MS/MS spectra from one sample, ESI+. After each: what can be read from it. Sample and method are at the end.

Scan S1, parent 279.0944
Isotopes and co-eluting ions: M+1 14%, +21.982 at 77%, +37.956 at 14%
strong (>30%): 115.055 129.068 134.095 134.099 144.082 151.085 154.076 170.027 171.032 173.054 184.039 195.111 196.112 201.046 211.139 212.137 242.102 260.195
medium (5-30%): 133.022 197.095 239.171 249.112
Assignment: Ion formula C18H16OP+; adduct and structure open. This scan alone may not settle the call. Some main peaks are unassigned, so the spectrum may be mixed. Eluted at 717 s. Collision energy 15.

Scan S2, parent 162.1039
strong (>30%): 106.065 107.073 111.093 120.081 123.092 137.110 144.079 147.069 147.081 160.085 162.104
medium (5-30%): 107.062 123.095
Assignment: Tentative composition C9H12N3+. This scan alone may not settle the call. The spectrum may be mixed. Eluted at 729 s. Collision energy 15.

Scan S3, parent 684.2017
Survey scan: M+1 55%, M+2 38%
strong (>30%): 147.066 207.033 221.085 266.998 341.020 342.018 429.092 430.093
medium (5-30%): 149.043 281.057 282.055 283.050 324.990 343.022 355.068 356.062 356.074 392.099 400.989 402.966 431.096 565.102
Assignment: Likely siloxane background ion. This scan alone may not settle the call. Eluted at 764 s. Collision energy 15.

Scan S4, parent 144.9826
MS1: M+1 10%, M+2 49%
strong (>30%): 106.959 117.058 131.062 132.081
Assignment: Tentative composition C5H2N2NaS+. Some main peaks are unassigned, so the spectrum may be mixed. Eluted at 719 s. Collision energy 15.

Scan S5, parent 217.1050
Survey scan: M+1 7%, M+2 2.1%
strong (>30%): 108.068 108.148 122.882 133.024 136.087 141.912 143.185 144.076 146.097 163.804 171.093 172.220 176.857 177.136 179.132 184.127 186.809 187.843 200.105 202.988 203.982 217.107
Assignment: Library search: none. Formula: undetermined. Low-mass fragments fit 144.076 C5H10N3O2+. Eluted at 685 s. Collision energy 15.

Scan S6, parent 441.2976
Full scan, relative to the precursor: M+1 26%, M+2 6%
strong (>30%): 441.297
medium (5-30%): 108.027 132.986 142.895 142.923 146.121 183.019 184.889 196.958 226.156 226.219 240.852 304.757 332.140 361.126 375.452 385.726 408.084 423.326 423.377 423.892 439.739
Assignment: Ion formula C26H42NaO4+; adduct and structure open. Another ion of the same compound would help confirm this. Some main peaks are unassigned, so the spectrum may be mixed. Eluted at 667 s. Collision energy 15.

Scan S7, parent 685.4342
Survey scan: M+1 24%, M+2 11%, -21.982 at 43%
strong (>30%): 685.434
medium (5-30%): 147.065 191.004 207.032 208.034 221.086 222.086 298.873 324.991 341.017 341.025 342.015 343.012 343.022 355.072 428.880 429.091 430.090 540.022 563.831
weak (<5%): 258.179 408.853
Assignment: Tentative composition C42H63NaO4P+. Another ion of the same compound would help confirm this. Eluted at 774 s. Collision energy 15.

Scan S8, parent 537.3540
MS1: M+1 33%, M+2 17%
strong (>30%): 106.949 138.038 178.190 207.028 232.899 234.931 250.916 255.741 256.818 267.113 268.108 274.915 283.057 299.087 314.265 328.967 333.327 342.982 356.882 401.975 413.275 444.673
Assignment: Tentative composition C29H54KO6+. Another ion of the same compound would help confirm this. Some main peaks are unassigned, so the spectrum may be mixed. Eluted at 755 s. Collision energy 15.

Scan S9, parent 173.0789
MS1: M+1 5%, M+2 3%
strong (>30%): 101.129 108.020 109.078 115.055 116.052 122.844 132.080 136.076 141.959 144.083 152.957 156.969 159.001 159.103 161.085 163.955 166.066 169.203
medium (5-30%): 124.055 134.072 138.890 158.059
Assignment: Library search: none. Formula: undetermined. Eluted at 769 s. Collision energy 15.

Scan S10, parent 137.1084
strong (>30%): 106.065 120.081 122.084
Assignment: C8H13N2+; most likely C8H12N2 as [M+H]+. No structure assigned. The spectrum may be mixed. Eluted at 709 s. Collision energy 15.
Possible structures for C8H12N2 [M+H]+ (probability): 2,5-dimethyl-p-phenylenediamine, Cc1cc(N)c(C)cc1N: 0.10 | Cc1cc(N)c(N)cc1C: 0.04 | 4-methanimidoylhepta-2,4,6-trien-3-amine, C=CC=C(C=N)C(N)=CC: 0.03 | none of these: 0.83
Peak formulas, by exact mass: 106.065 C7H8N+ | 120.081 C8H10N+

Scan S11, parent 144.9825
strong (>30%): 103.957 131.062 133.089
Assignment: Tentative composition C5H2N2NaS+. The spectrum may be mixed. Eluted at 641 s. Collision energy 15.

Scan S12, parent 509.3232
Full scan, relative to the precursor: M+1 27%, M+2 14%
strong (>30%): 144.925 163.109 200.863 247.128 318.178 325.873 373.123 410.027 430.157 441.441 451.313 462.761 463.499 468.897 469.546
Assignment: Tentative composition C27H50KO6+. Another ion of the same compound would help confirm this. Some main peaks are unassigned, so the spectrum may be mixed. Eluted at 691 s. Collision energy 15.

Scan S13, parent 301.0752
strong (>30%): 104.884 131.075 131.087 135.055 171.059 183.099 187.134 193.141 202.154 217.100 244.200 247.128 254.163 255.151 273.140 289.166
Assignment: Ion formula C18H15NaOP+; adduct and structure open. Another ion of the same compound would help confirm this. Some main peaks are unassigned, so the spectrum may be mixed. The spectrum may be mixed. Eluted at 673 s. Collision energy 15.

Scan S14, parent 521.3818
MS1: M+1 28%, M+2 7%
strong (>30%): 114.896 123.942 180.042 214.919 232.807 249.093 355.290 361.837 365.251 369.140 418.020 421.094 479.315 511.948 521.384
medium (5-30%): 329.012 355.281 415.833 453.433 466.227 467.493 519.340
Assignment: Tentative composition C29H54NaO6+. This scan alone may not settle the call. Some main peaks are unassigned, so the spectrum may be mixed. Eluted at 756 s. Collision energy 15.

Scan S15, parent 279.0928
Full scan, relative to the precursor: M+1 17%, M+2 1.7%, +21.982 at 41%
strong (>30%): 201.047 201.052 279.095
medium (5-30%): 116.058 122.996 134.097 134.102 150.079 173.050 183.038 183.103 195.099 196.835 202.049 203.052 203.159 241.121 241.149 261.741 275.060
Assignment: [M+H]+ of C18H15OP, probably Triphenylphosphine oxide, O=P(c1ccccc1)(c1ccccc1)c1ccccc1. Some main peaks are unassigned, so the spectrum may be mixed. Eluted at 692 s. Collision energy 15.

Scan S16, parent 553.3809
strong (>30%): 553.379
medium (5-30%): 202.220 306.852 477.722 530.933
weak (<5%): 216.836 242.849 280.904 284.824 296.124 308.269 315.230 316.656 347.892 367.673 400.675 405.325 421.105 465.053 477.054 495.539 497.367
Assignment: Likely multiply charged ion. Another ion of the same compound would help confirm this. The spectrum may be mixed. Eluted at 651 s. Collision energy 15.

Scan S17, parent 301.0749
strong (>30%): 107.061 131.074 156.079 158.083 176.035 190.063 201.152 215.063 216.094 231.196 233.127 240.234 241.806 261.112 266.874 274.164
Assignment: Ion formula C18H15NaOP+; adduct and structure open. Another ion of the same compound would help confirm this. Some main peaks are unassigned, so the spectrum may be mixed. The spectrum may be mixed. Eluted at 700 s. Collision energy 15.

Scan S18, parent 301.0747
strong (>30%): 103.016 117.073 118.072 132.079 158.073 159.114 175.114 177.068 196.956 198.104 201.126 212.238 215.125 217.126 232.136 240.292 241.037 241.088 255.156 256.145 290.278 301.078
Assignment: Ion formula C18H15NaOP+; adduct and structure open. Another ion of the same compound would help confirm this. Some main peaks are unassigned, so the spectrum may be mixed. The spectrum may be mixed. Eluted at 647 s. Collision energy 15.

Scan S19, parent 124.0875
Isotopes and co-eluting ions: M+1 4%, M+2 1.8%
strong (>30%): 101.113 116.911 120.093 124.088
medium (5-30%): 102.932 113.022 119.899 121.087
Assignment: Ion formula C6H10N3+; adduct and structure open. This scan alone may not settle the call. Some main peaks are unassigned, so the spectrum may be mixed. Eluted at 651 s. Collision energy 15.

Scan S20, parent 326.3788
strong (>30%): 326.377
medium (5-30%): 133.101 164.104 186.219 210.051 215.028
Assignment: Tentative composition C22H48N+. The spectrum may be mixed. Eluted at 773 s. Collision energy 15.

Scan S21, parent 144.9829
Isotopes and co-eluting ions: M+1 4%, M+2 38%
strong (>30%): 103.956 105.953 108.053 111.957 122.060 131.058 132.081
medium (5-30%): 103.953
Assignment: Tentative composition C5H2N2NaS+. This scan alone may not settle the call. Some main peaks are unassigned, so the spectrum may be mixed. Eluted at 671 s. Collision energy 15.

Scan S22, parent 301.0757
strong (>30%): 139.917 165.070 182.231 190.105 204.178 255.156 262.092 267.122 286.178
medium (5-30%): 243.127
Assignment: Ion formula C18H15NaOP+; adduct and structure open. Another ion of the same compound would help confirm this. Some main peaks are unassigned, so the spectrum may be mixed. The spectrum may be mixed. Eluted at 759 s. Collision energy 15.

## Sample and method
Mass spectrometer: Waters SYNAPT G2-S
